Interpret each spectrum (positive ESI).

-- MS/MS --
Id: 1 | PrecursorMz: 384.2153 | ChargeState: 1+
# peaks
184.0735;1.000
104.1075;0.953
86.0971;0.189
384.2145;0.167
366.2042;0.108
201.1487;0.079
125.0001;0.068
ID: Tentatively the lipid LPC 8:0 (C16H34NO7P, [M+H]+). RT 315 s.
Peak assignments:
- 384.2145 = C16H35NO7P+ (precursor)
- 366.2042 = C16H33NO6P+ (loss of H2O)
- 201.1487 = C11H21O3+
- 184.0735 = C5H15NO4P+
- 125.0001 = C2H6O4P+
- 104.1075 = C5H14NO+
- 86.0971 = C5H12N+

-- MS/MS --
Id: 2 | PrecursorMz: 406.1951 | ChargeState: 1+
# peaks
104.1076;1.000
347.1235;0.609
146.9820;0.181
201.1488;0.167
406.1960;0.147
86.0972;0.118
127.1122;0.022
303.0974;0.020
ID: Tentatively the lipid LPC 8:0 (C16H34NO7P, [M+Na]+). RT 316 s.
Peak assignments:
- 406.1960 = C16H34NNaO7P+ (precursor)
- 347.1235 = C13H25NaO7P+ (loss of C3H9N)
- 201.1488 = C11H21O3+
- 146.9820 = C2H5NaO4P+
- 104.1076 = C5H14NO+
- 86.0972 = C5H12N+

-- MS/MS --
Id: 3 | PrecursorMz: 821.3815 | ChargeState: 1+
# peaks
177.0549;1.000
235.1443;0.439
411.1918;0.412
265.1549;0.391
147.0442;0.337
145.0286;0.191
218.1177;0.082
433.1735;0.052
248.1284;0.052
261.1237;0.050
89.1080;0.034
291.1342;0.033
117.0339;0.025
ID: Ion formula probably C46H53N4O10+. RT 319 s.
Peak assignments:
- 433.1735 = C20H25N4O7+
- 411.1918 = C23H27N2O5+
- 265.1549 = C14H21N2O3+
- 261.1237 = C14H17N2O3+
- 248.1284 = C14H18NO3+
- 235.1443 = C13H19N2O2+
- 218.1177 = C13H16NO2+
- 177.0549 = C10H9O3+
- 147.0442 = C9H7O2+
- 145.0286 = C9H5O2+
Candidates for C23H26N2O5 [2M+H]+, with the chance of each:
- COc1cc(C=CC(=O)NCCCCNC(=O)C=Cc2ccc(O)cc2)ccc1O 30%
- Coumaroyl feruloylputrescine, COc1cc(C=CC(=O)N(CCCCN)C(=O)C=Cc2ccc(O)cc2)ccc1O 4%
- not listed 66%

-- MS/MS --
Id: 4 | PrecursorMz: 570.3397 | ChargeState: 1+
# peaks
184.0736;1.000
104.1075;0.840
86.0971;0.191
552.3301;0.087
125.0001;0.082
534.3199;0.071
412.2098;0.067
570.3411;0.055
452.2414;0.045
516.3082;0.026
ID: Tentatively the lipid LPC 18:1;O3 (C26H52NO10P, [M+H]+). RT 323 s.
Peak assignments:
- 570.3411 = C26H53NO10P+ (precursor)
- 552.3301 = C26H51NO9P+ (loss of H2O)
- 534.3199 = C26H49NO8P+ (loss of 2 H2O)
- 452.2414 = C20H39NO8P+
- 412.2098 = C17H35NO8P+
- 184.0736 = C5H15NO4P+
- 125.0001 = C2H6O4P+
- 104.1075 = C5H14NO+
- 86.0971 = C5H12N+

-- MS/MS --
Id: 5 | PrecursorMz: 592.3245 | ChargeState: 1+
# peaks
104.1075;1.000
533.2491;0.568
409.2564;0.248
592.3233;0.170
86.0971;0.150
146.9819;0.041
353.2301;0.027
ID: Ion formula probably C26H52NNaO10P+. RT 325 s.
Peak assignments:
- 592.3233 = C26H52NNaO10P+ (precursor)
- 533.2491 = C23H43NaO10P+ (loss of C3H9N)
- 409.2564 = C21H38NaO6+
- 146.9819 = C2H5NaO4P+
- 104.1075 = C5H14NO+
- 86.0971 = C5H12N+

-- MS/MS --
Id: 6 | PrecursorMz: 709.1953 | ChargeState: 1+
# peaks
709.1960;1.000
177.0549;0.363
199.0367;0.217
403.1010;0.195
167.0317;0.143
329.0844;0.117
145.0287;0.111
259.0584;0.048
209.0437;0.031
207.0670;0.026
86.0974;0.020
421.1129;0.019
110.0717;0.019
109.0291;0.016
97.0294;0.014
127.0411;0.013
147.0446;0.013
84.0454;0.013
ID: Tentatively COc1cc(C=CC(=O)OCC2OC(COC(C)=O)(OC3OC(COC(C)=O)C(OC(C)=O)C(O)C3OC(C)=O)C(O)C2O)ccc1O or a related isomer (C30H38O18, [M+Na]+). RT 327 s.
Peak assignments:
- 709.1960 = C30H38NaO18+ (precursor)
- 403.1010 = C18H20NaO9+
- 329.0844 = C12H18NaO9+
- 259.0584 = C12H12NaO5+
- 199.0367 = C10H8NaO3+
- 177.0549 = C10H9O3+
- 167.0317 = C6H8NaO4+
- 145.0287 = C9H5O2+
- 109.0291 = C6H5O2+
Candidates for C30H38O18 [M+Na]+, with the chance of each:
- COc1cc(C=CC(=O)OC2C(O)C(CO)OC2(COC(C)=O)OC2OC(COC(C)=O)C(O)C(OC(C)=O)C2OC(C)=O)ccc1O 19%
- COc1cc(C=CC(=O)OCC2OC(COC(C)=O)(OC3OC(COC(C)=O)C(OC(C)=O)C(O)C3OC(C)=O)C(O)C2O)ccc1O 17%
- not listed 64%

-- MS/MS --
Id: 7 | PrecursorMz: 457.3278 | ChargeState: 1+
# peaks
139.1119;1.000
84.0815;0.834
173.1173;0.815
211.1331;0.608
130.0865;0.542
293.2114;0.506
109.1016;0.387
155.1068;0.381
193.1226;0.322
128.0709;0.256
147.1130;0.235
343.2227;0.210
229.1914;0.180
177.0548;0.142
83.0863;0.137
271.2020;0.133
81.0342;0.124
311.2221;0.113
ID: Likely formula C24H44N2O6 ([M+H]+, ion C24H45N2O6+). RT 327 s.
Peak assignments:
- 343.2227 = C17H31N2O5+
- 311.2221 = C18H31O4+
- 293.2114 = C18H29O3+
- 271.2020 = C14H27N2O3+
- 229.1914 = C12H25N2O2+
- 211.1331 = C12H19O3+
- 193.1226 = C12H17O2+
- 177.0548 = C10H9O3+
- 173.1173 = C9H17O3+
- 155.1068 = C9H15O2+
- 147.1130 = C6H15N2O2+
- 139.1119 = C9H15O+
- 130.0865 = C6H12NO2+
- 128.0709 = C6H10NO2+
- 109.1016 = C8H13+
- 84.0815 = C5H10N+
- 83.0863 = C6H11+
- 81.0342 = C5H5O+

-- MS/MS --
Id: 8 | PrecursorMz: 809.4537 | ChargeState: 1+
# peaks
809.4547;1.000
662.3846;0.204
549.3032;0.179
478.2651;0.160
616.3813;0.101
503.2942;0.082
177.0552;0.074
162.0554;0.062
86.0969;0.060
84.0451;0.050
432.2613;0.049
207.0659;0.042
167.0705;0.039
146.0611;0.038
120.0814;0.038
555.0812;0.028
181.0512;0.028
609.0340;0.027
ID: Likely formula C39H62N8O9 ([M+Na]+, ion C39H62N8NaO9+). Another ion of the same compound would help confirm this. RT 332 s.
Peak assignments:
- 809.4547 = C39H62N8NaO9+ (precursor)
- 207.0659 = C11H11O4+
- 177.0552 = C10H9O3+
- 167.0705 = C9H11O3+
- 162.0554 = C9H8NO2+
- 146.0611 = C9H8NO+
- 120.0814 = C8H10N+
- 86.0969 = C5H12N+
- 84.0451 = C4H6NO+

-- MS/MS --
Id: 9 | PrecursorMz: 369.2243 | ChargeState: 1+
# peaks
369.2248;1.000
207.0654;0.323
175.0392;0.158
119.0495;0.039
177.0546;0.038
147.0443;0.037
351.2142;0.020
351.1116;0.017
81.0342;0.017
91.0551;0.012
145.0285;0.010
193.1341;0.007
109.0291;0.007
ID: Ion formula probably C18H34NaO6+. Another ion of the same compound would help confirm this. RT 334 s.

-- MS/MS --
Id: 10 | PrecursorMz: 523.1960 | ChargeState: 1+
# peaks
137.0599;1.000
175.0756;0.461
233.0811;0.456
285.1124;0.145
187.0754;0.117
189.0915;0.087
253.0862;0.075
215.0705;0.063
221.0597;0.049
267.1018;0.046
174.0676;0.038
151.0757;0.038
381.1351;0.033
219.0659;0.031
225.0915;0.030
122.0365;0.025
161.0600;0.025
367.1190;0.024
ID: Likely formula C29H30O9 ([M+H]+, ion C29H31O9+). RT 337 s.
Peak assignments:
- 285.1124 = C17H17O4+
- 267.1018 = C17H15O3+
- 253.0862 = C16H13O3+
- 233.0811 = C13H13O4+
- 221.0597 = C15H9O2+
- 215.0705 = C13H11O3+
- 189.0915 = C12H13O2+
- 187.0754 = C12H11O2+
- 175.0756 = C11H11O2+
- 137.0599 = C8H9O2+

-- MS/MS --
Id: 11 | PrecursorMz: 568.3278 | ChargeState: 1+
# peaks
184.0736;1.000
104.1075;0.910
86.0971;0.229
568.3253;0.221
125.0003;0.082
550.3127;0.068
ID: Tentatively the lipid PC 18:1;O2 (C26H50NO10P, [M+H]+). RT 341 s.
Peak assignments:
- 568.3253 = C26H51NO10P+ (precursor)
- 550.3127 = C26H49NO9P+ (loss of H2O)
- 184.0736 = C5H15NO4P+
- 125.0003 = C2H6O4P+
- 104.1075 = C5H14NO+
- 86.0971 = C5H12N+

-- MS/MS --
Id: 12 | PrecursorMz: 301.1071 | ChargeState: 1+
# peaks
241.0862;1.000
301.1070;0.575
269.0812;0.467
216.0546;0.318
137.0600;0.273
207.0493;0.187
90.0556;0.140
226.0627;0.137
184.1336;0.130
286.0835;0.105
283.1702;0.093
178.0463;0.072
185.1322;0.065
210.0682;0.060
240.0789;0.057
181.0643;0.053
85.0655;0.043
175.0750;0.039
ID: Likely formula C17H16O5 ([M+H]+, ion C17H17O5+). RT 343 s.
Peak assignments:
- 301.1070 = C17H17O5+ (precursor)
- 286.0835 = C16H14O5+•
- 269.0812 = C16H13O4+ (loss of CH4O)
- 241.0862 = C15H13O3+ (loss of C2H4O2)
- 226.0627 = C14H10O3+•
- 185.1322 = C14H17+
- 181.0643 = C13H9O+
- 137.0600 = C8H9O2+
- 85.0655 = C5H9O+

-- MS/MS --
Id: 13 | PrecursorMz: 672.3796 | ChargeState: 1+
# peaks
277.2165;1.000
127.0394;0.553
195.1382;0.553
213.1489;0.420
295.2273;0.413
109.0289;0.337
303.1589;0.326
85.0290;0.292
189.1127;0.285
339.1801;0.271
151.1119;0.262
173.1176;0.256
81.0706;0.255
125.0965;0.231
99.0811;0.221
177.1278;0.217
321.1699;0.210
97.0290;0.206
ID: By mass alone: 127.0394 C6H7O3+, 125.0965 C8H13O+, 109.0289 C6H5O2+, 99.0811 C6H11O+, 97.0290 C5H5O2+, 85.0290 C4H5O2+, 81.0706 C6H9+. No formula scored well. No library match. RT 345 s.

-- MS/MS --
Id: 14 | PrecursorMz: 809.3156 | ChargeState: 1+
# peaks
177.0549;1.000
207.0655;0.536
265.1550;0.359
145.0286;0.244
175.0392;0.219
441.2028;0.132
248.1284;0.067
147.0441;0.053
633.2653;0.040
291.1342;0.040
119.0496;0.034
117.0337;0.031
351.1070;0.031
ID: Ion formula probably C41H49N2O15+. RT 347 s.
Peak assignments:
- 633.2653 = C31H41N2O12+
- 441.2028 = C24H29N2O6+
- 265.1550 = C14H21N2O3+
- 248.1284 = C14H18NO3+
- 207.0655 = C11H11O4+
- 177.0549 = C10H9O3+
- 175.0392 = C10H7O3+
- 147.0441 = C9H7O2+
- 145.0286 = C9H5O2+

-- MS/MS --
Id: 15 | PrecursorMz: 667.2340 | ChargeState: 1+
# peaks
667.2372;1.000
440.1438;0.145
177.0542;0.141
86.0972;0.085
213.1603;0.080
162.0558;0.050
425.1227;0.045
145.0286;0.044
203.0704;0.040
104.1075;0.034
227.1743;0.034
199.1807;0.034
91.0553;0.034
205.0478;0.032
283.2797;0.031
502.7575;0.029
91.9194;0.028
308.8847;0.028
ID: By mass alone: 104.1075 C5H14NO+, 91.0553 C7H7+, 86.0972 C5H12N+. Possible markers: 104.1075 (choline), 91.0553 (benzyl or tropylium), 86.0972 (leucine or isoleucine immonium). No formula scored well. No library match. RT 347 s.

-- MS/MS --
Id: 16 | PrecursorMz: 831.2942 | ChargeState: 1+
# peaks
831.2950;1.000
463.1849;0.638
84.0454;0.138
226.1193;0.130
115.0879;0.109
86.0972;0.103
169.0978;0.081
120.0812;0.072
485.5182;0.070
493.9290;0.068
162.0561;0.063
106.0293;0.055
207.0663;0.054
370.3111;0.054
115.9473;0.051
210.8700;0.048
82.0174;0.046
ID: Ion formula probably C41H48N2NaO15+. Another ion of the same compound would help confirm this. RT 347 s.
Peak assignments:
- 831.2950 = C41H48N2NaO15+ (precursor)
- 463.1849 = C24H28N2NaO6+
- 370.3111 = C25H40NO+
- 207.0663 = C11H11O4+
- 169.0978 = C8H13N2O2+
- 162.0561 = C9H8NO2+
- 120.0812 = C8H10N+
- 106.0293 = C6H4NO+
- 86.0972 = C5H12N+
- 84.0454 = C4H6NO+

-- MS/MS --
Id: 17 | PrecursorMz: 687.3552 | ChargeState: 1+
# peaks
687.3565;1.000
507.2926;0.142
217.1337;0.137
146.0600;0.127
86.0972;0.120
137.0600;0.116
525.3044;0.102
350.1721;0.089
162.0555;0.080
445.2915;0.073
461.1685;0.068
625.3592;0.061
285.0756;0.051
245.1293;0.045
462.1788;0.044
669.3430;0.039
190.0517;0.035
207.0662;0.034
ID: Mass differences fit C6H10O5 to 525.3044, C6H12O6 to 507.2926. By mass alone: 86.0972 C5H12N+. Possible markers: 86.0972 (leucine or isoleucine immonium). No formula scored well. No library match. RT 347 s.

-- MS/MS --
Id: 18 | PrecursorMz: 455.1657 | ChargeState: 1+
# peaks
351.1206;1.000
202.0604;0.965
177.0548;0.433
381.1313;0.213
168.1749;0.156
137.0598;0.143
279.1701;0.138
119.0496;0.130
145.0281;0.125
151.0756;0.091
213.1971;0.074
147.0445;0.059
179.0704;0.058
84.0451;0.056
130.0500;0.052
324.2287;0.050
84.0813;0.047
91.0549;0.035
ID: By mass alone: 168.1749 C11H22N+, 130.0500 C5H8NO3+, 84.0451 C4H6NO+. No formula scored well. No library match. RT 348 s.

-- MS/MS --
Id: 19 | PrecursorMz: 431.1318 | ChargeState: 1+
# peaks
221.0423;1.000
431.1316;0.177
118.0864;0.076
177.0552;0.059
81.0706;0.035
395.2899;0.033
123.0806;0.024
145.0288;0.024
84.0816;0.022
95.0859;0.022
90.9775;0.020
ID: Ion formula probably C20H24NaO9+. RT 349 s.
Peak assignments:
- 431.1316 = C20H24NaO9+ (precursor)
- 221.0423 = C9H10NaO5+
- 177.0552 = C10H9O3+

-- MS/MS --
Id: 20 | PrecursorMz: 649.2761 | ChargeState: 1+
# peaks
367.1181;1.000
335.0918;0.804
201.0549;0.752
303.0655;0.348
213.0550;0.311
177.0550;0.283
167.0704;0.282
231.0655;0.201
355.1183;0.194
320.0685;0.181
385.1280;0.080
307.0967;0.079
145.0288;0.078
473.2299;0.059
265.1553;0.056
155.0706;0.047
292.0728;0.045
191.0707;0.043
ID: Likely formula C35H40N2O10 ([M+H]+, ion C35H41N2O10+). RT 358 s.
Peak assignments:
- 473.2299 = C25H33N2O7+
- 385.1280 = C21H21O7+
- 367.1181 = C21H19O6+
- 355.1183 = C20H19O6+
- 335.0918 = C20H15O5+
- 320.0685 = C19H12O5+•
- 307.0967 = C19H15O4+
- 303.0655 = C19H11O4+
- 265.1553 = C14H21N2O3+
- 231.0655 = C13H11O4+
- 213.0550 = C13H9O3+
- 201.0549 = C12H9O3+
- 191.0707 = C11H11O3+
- 177.0550 = C10H9O3+
- 167.0704 = C9H11O3+
- 155.0706 = C8H11O3+
- 145.0288 = C9H5O2+
Candidates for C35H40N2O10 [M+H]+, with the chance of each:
- COc1cc(C=CC(=O)NCCCCNC(=O)C=Cc2cc(OC)c3c(c2)C(CO)C(c2cc(OC)c(O)c(OC)c2)O3)ccc1O (in silico) 10%
- not listed 90%

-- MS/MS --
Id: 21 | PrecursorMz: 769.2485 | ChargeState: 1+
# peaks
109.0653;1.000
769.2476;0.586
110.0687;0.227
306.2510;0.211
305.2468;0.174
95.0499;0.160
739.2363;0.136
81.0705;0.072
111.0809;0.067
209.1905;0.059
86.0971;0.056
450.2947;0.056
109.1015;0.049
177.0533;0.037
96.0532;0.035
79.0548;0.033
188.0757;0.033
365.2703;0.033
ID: Likely formula C40H42O14 ([M+Na]+, ion C40H42NaO14+). Another ion of the same compound would help confirm this. RT 361 s.
Peak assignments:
- 769.2476 = C40H42NaO14+ (precursor)
- 739.2363 = C39H40NaO13+ (loss of CH2O)
- 209.1905 = C14H25O+
- 111.0809 = C7H11O+
- 109.1015 = C8H13+
- 109.0653 = C7H9O+
- 95.0499 = C6H7O+
- 81.0705 = C6H9+

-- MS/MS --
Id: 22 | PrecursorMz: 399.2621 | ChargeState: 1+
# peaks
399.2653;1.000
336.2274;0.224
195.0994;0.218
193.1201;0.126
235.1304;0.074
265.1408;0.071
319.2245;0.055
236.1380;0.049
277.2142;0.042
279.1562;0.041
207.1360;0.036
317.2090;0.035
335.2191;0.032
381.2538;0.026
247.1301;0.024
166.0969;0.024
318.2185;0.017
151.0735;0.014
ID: Ion formula probably C22H36N2NaO3+. Another ion of the same compound would help confirm this. RT 374 s.
Peak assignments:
- 399.2653 = C22H36N2NaO3+ (precursor)
- 381.2538 = C22H34N2NaO2+ (loss of H2O)
- 319.2245 = C18H32NaO3+ (loss of C4H4N2)
- 317.2090 = C18H30NaO3+ (loss of C4H6N2)
- 277.2142 = C16H30NaO2+
- 247.1301 = C13H20NaO3+
- 235.1304 = C12H20NaO3+
- 207.1360 = C11H20NaO2+
- 195.0994 = C9H16NaO3+
- 193.1201 = C10H18NaO2+
- 151.0735 = C7H12NaO2+

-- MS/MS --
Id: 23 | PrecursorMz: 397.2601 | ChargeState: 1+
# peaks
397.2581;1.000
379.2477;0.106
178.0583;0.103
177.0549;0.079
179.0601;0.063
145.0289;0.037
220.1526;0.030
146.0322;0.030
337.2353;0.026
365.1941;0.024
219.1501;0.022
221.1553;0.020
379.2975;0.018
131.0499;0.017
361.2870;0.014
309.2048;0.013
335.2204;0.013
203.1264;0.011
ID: No formula scored well. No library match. RT 375 s.

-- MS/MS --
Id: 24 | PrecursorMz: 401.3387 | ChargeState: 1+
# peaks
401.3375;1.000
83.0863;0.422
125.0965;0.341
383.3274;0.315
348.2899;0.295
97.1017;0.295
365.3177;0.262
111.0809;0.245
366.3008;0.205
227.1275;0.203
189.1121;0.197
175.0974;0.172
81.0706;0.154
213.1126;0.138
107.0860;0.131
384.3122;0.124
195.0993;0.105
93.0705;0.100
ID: Likely formula C22H44N2O4 ([M+H]+, ion C22H45N2O4+). A better scan would help confirm this. RT 379 s.
Peak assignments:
- 401.3375 = C22H45N2O4+ (precursor)
- 384.3122 = C22H42NO4+ (loss of NH3)
- 383.3274 = C22H43N2O3+ (loss of H2O)
- 366.3008 = C22H40NO3+ (loss of H2O + NH3)
- 365.3177 = C22H41N2O2+ (loss of 2 H2O)
- 348.2899 = C22H38NO2+ (loss of 2 H2O + NH3)
- 213.1126 = C11H17O4+
- 189.1121 = C9H17O4+
- 175.0974 = C8H15O4+
- 125.0965 = C8H13O+
- 111.0809 = C7H11O+
- 107.0860 = C8H11+
- 97.1017 = C7H13+
- 93.0705 = C7H9+
- 83.0863 = C6H11+
- 81.0706 = C6H9+

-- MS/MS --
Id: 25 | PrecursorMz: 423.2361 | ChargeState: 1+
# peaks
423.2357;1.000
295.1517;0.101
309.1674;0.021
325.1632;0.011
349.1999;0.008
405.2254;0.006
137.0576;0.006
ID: Ion formula probably C21H36NaO7+. RT 382 s.
Peak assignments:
- 423.2357 = C21H36NaO7+ (precursor)
- 405.2254 = C21H34NaO6+ (loss of H2O)
- 349.1999 = C18H30NaO5+ (loss of C3H6O2)
- 325.1632 = C15H26NaO6+ (loss of C6H10O)
- 309.1674 = C15H26NaO5+
- 295.1517 = C14H24NaO5+
- 137.0576 = C6H10NaO2+

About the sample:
Organism or sample type: Mus musculus
Instrument: Q Exactive
Preparation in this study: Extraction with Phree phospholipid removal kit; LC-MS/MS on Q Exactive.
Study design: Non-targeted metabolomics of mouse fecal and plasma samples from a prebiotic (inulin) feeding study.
Extract: Phree phospholipid removal kit
Treatment: inulin prebiotic
Project: Plasma and Fecal Samples
